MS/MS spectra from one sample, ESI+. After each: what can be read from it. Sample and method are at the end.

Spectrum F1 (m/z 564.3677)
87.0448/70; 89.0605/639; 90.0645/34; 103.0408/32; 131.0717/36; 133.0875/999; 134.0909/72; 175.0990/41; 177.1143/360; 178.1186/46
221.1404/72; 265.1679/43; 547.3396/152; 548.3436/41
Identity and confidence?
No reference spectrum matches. Ranked ion formulas (unconfirmed): C27H54N3O7S+, score 0.14. Mass differences fit NH3 to 547.3396. Small ions: 89.0605 C4H9O2+, 87.0448 C4H7O2+. Possible markers: 89.0605 (polyethylene glycol unit). Retention time: 3.9 min.

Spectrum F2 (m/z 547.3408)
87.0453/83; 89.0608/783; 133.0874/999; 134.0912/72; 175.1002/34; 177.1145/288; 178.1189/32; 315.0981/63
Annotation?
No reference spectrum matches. No confident formula. Small ions: 89.0608 C4H9O2+, 87.0453 C4H7O2+. Possible markers: 89.0608 (polyethylene glycol unit). Retention time: 3.9 min.

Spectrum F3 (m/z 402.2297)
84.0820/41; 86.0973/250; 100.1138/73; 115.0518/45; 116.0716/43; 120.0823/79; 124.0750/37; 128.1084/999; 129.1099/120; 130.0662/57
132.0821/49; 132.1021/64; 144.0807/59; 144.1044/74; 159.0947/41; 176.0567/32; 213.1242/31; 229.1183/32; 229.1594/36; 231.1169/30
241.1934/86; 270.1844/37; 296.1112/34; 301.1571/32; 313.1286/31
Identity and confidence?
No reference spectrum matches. No confident formula. Small ions: 128.1084 C7H14NO+, 86.0973 C5H12N+. Possible markers: 86.0973 (leucine or isoleucine immonium). Retention time: 3.8 min.

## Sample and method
Source: Homo sapiens
Acquired on: maXis
Preparation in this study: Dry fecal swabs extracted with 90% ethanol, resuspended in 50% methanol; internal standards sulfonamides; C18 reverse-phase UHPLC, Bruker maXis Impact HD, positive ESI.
Material: feces (swab extract)
Extract: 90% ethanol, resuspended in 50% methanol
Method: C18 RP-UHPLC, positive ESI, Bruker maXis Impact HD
Study: feeding study
